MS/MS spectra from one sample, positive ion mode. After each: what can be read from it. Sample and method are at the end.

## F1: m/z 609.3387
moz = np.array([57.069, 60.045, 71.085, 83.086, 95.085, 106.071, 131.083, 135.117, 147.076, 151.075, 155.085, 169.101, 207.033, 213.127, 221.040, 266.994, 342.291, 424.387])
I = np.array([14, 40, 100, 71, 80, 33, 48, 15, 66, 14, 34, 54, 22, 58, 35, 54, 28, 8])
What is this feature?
Ion formula probably C34H50NaO8+. This scan alone may not settle the call. tR 10.2 min.
Annotated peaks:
71.085 C5H11+
83.086 C6H11+
95.085 C7H11+
135.117 C10H15+
151.075 C9H11O2+
155.085 C12H11+
169.101 C13H13+
213.127 C15H17O+

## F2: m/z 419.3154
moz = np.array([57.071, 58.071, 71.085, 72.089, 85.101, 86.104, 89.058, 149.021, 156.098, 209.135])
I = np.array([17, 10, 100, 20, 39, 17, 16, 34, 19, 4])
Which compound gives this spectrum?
Ion C26H43O4+, likely [M+H]+ of C26H42O4; structure open. Class: Benzene and substituted derivatives. This scan alone may not settle the call. tR 10.2 min.
Annotated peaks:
71.085 C5H11+
85.101 C6H13+
Candidates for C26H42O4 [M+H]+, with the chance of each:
Diisononyl phthalate, CC(C)CCCCCCOC(=O)c1ccccc1C(=O)OCCCCCCC(C)C: 0.30
Octyl decyl phthalate, CCCCCCCCCCOC(=O)c1ccccc1C(=O)OCCCCCCCC: 0.04
not listed: 0.66

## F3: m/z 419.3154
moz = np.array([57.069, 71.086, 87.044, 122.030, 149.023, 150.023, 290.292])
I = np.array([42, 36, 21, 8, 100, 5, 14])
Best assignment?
Tentative formulas, best first: C26H43O4+, score 0.86. The first would be C26H42O4 as [M+H]+. Under C26H43O4+: main product ions: 149.023 C8H5O3+, 87.044 C4H7O2+, 71.086 C5H11+, 57.069 C4H9+. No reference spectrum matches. tR 10.2 min.

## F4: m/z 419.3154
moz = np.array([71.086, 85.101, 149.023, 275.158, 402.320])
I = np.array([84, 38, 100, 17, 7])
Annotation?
Likely Diisononyl phthalate, CC(C)CCCCCCOC(=O)c1ccccc1C(=O)OCCCCCCC(C)C or a close isomer (C26H42O4, [M+H]+). Class: Benzene and substituted derivatives. tR 10.2 min.
Annotated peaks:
71.086 C5H11+
85.101 C6H13+
149.023 C8H5O3+
Candidates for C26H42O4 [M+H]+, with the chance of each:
Diisononyl phthalate, CC(C)CCCCCCOC(=O)c1ccccc1C(=O)OCCCCCCC(C)C: 0.37
Bis(3,5,5-trimethylhexyl) phthalate, CC(CCOC(=O)c1ccccc1C(=O)OCCC(C)CC(C)(C)C)CC(C)(C)C: 0.08
not listed: 0.55

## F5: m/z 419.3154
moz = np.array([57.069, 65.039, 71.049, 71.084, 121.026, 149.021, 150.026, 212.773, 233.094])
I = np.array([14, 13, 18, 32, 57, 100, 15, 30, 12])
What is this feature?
The ion is C26H43O4+. This scan alone may not settle the call. Some main peaks are unassigned, so the spectrum may be mixed. tR 10.2 min.

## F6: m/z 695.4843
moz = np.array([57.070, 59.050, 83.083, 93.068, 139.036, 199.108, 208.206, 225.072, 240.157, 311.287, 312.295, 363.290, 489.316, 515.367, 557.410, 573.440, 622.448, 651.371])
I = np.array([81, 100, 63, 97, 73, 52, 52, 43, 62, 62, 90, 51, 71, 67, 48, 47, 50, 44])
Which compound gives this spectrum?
Ion formula probably C38H67N2O9+. tR 10.2 min.
Annotated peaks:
57.070 C4H9+
59.050 C3H7O+
199.108 C9H15N2O3+
208.206 C14H26N+
225.072 C6H13N2O7+
363.290 C23H39O3+
489.316 C24H45N2O8+
515.367 C27H51N2O7+
557.410 C34H55NO5+•
573.440 C35H59NO5+•

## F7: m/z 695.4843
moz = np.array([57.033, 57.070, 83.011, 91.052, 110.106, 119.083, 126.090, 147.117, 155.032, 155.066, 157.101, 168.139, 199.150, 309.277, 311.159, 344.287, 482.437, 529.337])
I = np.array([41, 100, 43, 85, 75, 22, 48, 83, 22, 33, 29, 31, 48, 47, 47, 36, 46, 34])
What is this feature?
Low-mass fragments fit 168.139 C10H18NO+, 157.101 C12H13+, 147.117 C11H15+, 57.070 C4H9+, 57.033 C3H5O+. Formula: undetermined. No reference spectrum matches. tR 10.2 min.

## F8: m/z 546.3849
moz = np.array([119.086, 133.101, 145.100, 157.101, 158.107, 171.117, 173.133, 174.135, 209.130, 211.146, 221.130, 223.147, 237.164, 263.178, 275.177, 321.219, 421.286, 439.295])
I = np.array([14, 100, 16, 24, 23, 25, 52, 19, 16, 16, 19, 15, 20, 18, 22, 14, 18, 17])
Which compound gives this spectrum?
Low-mass fragments fit 173.133 C13H17+, 171.117 C13H15+, 157.101 C12H13+, 145.100 C11H13+, 133.101 C10H13+, 119.086 C9H11+. Formula: undetermined. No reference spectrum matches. tR 10.2 min.

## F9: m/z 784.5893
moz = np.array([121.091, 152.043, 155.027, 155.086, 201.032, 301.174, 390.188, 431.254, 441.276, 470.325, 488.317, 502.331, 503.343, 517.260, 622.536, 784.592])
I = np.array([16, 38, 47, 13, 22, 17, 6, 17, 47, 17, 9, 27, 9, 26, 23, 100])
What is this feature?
Precursor loses C6H10O5 to 622.536. Low-mass fragments fit 155.086 C12H11+. Formula: undetermined. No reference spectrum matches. tR 10.3 min.

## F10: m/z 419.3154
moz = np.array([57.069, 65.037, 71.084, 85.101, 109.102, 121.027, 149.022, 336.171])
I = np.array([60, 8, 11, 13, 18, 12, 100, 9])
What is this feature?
The ion is C26H43O4+. This scan alone may not settle the call. tR 10.3 min.

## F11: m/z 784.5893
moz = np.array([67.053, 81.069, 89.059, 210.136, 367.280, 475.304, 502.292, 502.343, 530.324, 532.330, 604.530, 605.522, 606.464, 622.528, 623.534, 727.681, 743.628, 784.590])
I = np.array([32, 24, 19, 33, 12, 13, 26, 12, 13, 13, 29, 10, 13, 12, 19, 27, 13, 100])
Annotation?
Low-mass fragments fit 89.059 C4H9O2+, 81.069 C6H9+. Commonly read as 89.059 (polyethylene glycol unit), though other structures fit. Formula: undetermined. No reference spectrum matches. tR 10.3 min.

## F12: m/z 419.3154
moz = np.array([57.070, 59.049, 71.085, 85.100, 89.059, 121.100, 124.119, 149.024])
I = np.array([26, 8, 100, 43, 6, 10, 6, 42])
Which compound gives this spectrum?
Low-mass fragments fit 89.059 C4H9O2+, 85.100 C6H13+, 71.085 C5H11+, 59.049 C3H7O+, 57.070 C4H9+. Formula: undetermined. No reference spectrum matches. tR 10.3 min.

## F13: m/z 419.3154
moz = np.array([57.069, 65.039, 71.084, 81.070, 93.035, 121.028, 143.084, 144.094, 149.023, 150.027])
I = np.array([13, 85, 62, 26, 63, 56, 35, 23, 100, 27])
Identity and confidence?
[M+H]+ of C26H42O4; a weak lead is Diisononyl phthalate, CC(C)CCCCCCOC(=O)c1ccccc1C(=O)OCCCCCCC(C)C or something close to it. tR 10.3 min.
Annotated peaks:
65.039 C5H5+
81.070 C6H9+
121.028 C7H5O2+
144.094 C11H12+•
149.023 C8H5O3+
Candidates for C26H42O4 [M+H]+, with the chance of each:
Diisononyl phthalate, CC(C)CCCCCCOC(=O)c1ccccc1C(=O)OCCCCCCC(C)C: 0.58
CC(C)CCCCCCCOC(=O)c1ccccc1C(=O)OCCCCCC(C)C: 0.06
Dinonyl phthalate, CCCCCCCCCOC(=O)c1ccccc1C(=O)OCCCCCCCCC: 0.05
Bis(3,5,5-trimethylhexyl) phthalate, CC(CCOC(=O)c1ccccc1C(=O)OCCC(C)CC(C)(C)C)CC(C)(C)C: 0.05
CC(C)CCCCCCCCOC(=O)c1ccccc1C(=O)OCCCCC(C)C: 0.04
not listed: 0.22

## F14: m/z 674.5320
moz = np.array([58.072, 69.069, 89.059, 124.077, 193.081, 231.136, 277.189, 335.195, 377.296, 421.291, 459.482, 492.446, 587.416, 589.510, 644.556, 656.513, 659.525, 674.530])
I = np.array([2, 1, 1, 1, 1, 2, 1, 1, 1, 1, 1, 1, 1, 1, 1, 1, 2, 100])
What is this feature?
The ion is C39H73NNaO6+. Another ion of the same compound would help confirm this. tR 10.3 min.

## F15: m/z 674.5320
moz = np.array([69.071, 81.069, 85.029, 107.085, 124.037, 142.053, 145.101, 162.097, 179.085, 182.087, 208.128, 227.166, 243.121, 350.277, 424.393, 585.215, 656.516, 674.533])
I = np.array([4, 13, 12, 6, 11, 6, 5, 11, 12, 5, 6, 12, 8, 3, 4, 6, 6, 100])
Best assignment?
Ion C39H73NNaO6+, likely [M+Na]+ of C39H73NO6; structure open. Another ion of the same compound would help confirm this. tR 10.3 min.
Annotated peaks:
69.071 C5H9+
85.029 C4H5O2+
107.085 C8H11+
124.037 C4H7NNaO2+
145.101 C11H13+
179.085 C14H11+
227.166 C16H21N+•
243.121 C10H20NaO5+
424.393 C28H51NNa+
674.533 precursor

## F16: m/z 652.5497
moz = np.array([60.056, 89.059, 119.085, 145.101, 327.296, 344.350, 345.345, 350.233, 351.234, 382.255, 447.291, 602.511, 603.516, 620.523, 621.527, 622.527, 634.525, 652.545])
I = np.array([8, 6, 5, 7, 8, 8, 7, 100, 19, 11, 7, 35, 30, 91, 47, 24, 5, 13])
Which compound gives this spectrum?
Ion C39H74NO6+, likely [M+H]+ of C39H73NO6; structure open. tR 10.3 min.
Annotated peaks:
119.085 C9H11+
145.101 C11H13+
350.233 C20H32NO4+
602.511 C38H68NO4+ (loss of CH6O2)
620.523 C38H70NO5+ (loss of CH4O)
652.545 precursor

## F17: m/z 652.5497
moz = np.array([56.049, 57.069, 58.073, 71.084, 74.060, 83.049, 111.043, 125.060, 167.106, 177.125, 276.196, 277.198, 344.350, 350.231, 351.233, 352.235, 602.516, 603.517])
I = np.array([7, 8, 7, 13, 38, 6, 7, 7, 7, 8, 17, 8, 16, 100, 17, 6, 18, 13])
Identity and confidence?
Ion formula probably C39H74NO6+. This scan alone may not settle the call. tR 10.3 min.
Annotated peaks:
57.069 C4H9+
83.049 C5H7O+
125.060 C7H9O2+
276.196 C17H26NO2+
350.231 C20H32NO4+
602.516 C38H68NO4+ (loss of CH6O2)

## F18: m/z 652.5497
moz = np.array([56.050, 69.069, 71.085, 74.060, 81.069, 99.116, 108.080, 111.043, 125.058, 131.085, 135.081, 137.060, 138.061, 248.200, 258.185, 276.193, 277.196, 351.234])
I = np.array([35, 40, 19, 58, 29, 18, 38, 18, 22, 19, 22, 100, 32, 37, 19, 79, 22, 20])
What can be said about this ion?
Ion formula probably C39H74NO6+. This scan alone may not settle the call. tR 10.3 min.
Annotated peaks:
71.085 C5H11+
81.069 C6H9+
131.085 C10H11+
135.081 C9H11O+
137.060 C8H9O2+
248.200 C16H26NO+
258.185 C17H24NO+

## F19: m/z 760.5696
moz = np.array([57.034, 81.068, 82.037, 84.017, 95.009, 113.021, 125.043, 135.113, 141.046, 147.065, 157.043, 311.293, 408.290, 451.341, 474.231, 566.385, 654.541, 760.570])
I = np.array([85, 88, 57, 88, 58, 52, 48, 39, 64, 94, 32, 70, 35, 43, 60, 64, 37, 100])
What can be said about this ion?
Formula: undetermined. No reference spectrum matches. tR 10.3 min.

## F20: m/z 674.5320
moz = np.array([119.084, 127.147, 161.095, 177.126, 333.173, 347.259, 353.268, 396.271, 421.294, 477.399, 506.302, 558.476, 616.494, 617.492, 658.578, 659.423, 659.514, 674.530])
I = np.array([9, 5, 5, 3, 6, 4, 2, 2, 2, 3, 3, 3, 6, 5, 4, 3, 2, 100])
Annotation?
The ion is C39H73NNaO6+. Another ion of the same compound would help confirm this. tR 10.3 min.

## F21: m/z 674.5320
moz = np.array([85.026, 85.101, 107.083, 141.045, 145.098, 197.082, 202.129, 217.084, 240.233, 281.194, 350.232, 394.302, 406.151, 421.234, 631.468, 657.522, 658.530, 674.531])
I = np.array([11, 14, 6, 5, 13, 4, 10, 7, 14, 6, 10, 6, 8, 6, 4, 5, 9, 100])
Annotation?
Ion C39H73NNaO6+, likely [M+Na]+ of C39H73NO6; structure open. Another ion of the same compound would help confirm this. tR 10.3 min.
Annotated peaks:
85.026 C2H6NaO2+
85.101 C6H13+
217.084 C11H14NaO3+
240.233 C15H30NO+
350.232 C20H32NO4+
674.531 precursor

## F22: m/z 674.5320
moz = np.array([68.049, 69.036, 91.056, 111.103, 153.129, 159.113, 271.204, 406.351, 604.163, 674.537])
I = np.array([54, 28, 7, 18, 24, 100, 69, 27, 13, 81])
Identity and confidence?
The ion is C39H73NNaO6+. Another ion of the same compound would help confirm this. tR 10.3 min.

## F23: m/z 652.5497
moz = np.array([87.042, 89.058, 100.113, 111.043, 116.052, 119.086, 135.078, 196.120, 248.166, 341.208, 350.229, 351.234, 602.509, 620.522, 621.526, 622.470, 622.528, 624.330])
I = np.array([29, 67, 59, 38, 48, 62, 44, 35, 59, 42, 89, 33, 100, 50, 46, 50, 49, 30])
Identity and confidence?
Ion formula probably C39H74NO6+. This scan alone may not settle the call. tR 10.4 min.

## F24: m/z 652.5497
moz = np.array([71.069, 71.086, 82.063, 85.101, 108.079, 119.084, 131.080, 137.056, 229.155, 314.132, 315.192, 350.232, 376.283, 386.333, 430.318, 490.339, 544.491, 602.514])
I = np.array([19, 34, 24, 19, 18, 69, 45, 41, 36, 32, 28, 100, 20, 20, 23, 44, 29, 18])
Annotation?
Ion formula probably C39H74NO6+. tR 10.4 min.

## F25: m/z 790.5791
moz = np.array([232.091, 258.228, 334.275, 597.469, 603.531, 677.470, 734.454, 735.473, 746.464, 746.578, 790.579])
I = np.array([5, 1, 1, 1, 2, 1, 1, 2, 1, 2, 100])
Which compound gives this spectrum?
Ion formula probably C46H81NO7P+. This scan alone may not settle the call. tR 10.4 min.

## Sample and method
Organism: Tunicata
MS platform: 6545 Q-TOF LC/MS
Preparation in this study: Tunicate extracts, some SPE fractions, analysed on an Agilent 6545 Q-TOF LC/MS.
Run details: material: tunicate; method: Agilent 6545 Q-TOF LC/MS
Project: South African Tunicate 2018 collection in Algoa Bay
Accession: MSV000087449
